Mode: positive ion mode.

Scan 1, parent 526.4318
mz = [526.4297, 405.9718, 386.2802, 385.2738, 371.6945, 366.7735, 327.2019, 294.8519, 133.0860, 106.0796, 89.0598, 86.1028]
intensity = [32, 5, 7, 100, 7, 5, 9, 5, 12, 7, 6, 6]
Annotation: Best ion formula, uncertain: C27H60NO8+. The call may need more than this one scan. The spectrum may be mixed. It comes off at 255 s. Energy setting: 21.

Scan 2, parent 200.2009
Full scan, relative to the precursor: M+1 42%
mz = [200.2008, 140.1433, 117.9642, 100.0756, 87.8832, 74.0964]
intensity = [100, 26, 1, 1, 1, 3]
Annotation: Unknown. It comes off at 257 s. Energy setting: 21.

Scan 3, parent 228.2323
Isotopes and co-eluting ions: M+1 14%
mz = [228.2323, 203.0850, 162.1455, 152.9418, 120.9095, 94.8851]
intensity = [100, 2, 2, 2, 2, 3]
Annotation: Best ion formula, uncertain: C14H30NO+. A better scan would help confirm this. It comes off at 257 s. Energy setting: 21.

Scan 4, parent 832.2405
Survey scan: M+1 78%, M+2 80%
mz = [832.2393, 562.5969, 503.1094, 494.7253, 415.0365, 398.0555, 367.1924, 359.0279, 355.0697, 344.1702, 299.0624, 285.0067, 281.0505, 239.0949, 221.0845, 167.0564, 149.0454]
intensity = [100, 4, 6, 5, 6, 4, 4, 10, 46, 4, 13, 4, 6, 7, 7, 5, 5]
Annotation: No annotation. It comes off at 258 s. Energy setting: 21.

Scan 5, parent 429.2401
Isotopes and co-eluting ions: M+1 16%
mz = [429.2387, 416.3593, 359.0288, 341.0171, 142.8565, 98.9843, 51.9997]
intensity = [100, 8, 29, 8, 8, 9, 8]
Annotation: Likely siloxane background ion. A better scan would help confirm this. Confidence 0.93. It comes off at 258 s. Energy setting: 21.

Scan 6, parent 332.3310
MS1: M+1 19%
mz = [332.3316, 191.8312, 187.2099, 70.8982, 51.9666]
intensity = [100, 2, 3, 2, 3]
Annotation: Best ion formula, uncertain: C23H42N+. It comes off at 256 s. Energy setting: 21.

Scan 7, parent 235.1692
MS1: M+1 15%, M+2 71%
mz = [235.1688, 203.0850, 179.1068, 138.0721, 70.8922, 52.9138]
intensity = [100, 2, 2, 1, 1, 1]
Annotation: Best ion formula, uncertain: C15H23O2+. It comes off at 256 s. Energy setting: 21.

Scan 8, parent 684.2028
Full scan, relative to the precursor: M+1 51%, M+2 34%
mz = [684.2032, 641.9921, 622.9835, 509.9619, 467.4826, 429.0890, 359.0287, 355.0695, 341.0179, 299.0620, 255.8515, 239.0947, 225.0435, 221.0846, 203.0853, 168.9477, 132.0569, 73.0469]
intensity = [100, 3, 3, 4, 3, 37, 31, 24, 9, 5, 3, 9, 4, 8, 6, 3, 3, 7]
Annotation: Likely siloxane background ion. Confidence 0.95. It comes off at 257 s. Energy setting: 21.

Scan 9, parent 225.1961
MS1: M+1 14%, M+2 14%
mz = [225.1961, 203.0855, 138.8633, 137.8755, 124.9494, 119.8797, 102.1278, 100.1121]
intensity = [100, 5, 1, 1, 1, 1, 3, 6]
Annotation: Best ion formula, uncertain: C13H25N2O+. Confidence 0.72. It comes off at 258 s. Energy setting: 21.
Annotated peaks: 225.1961: C13H25N2O+ (precursor); 102.1278: C6H16N+; 100.1121: C6H14N+
Candidates for C13H24N2O [M+H]+, with the chance of each: Dicyclohexylurea, O=C(NC1CCCCC1)NC1CCCCC1 (0.20); not listed (0.80)

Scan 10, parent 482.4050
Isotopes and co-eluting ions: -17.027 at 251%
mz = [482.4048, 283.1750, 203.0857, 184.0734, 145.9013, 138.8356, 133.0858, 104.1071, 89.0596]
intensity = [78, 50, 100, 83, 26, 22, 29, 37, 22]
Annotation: No annotation. It comes off at 255 s. Energy setting: 21.

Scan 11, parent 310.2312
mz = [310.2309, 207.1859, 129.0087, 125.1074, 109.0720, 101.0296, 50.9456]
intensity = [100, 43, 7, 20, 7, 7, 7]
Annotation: Best ion formula, uncertain: C17H32N3S+. A better scan would help confirm this. Confidence 0.72. It comes off at 256 s. Energy setting: 21.
Annotated peaks: 310.2309: C17H32N3S+ (precursor); 207.1859: C13H23N2+; 125.1074: C7H13N2+

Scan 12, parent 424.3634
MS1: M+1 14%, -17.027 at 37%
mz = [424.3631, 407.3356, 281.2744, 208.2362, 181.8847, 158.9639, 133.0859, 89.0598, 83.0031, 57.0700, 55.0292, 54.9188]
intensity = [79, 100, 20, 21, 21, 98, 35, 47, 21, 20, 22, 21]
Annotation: Tentatively Laureth-5, CCCCCCCCCCCCOCCOCCOCCOCCOCCO or a related isomer (C22H46O6, [M+NH4]+). It comes off at 257 s. Energy setting: 21.

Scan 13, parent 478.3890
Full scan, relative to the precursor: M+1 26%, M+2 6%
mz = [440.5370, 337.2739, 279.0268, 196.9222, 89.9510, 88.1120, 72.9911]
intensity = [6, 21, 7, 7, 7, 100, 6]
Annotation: Best ion formula, uncertain: C29H52NO4+. Confidence 0.84. It comes off at 256 s. Energy setting: 21.
Annotated peaks: 337.2739: C21H37O3+; 88.1120: C5H14N+; 72.9911: C2HO3+

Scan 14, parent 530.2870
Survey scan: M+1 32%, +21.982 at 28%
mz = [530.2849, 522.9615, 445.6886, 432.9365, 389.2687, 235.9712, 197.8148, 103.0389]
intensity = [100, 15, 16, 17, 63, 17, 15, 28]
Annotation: Best ion formula, uncertain: C26H45NO8P+. A better scan would help confirm this. Confidence 0.79. It comes off at 257 s. Energy setting: 21.
Annotated peaks: 530.2849: C26H45NO8P+ (precursor); 389.2687: C24H37O4+; 235.9712: C6H5O8P+•; 103.0389: C4H7O3+

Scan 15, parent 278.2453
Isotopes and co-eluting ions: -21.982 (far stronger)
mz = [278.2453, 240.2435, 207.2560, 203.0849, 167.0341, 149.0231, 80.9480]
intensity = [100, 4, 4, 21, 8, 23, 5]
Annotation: Composition C16H33NNaO+; not identified further. This ion alone may not settle the call. It comes off at 258 s. Energy setting: 21.

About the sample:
Species: Homo sapiens; human cytomegalovirus
Mass spectrometer: Thermo Orbitrap Exploris 240
Preparation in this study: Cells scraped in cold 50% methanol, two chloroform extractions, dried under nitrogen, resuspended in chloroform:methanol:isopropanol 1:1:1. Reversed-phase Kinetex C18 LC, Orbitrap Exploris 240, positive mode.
This injection: method: positive mode, reversed phase C18; strain: primary human foreskin fibroblasts (HFF); material: cultured primary fibroblast cells; time: 72 hours post infection; treatment: HCMV infection with vehicle (water)
Dataset: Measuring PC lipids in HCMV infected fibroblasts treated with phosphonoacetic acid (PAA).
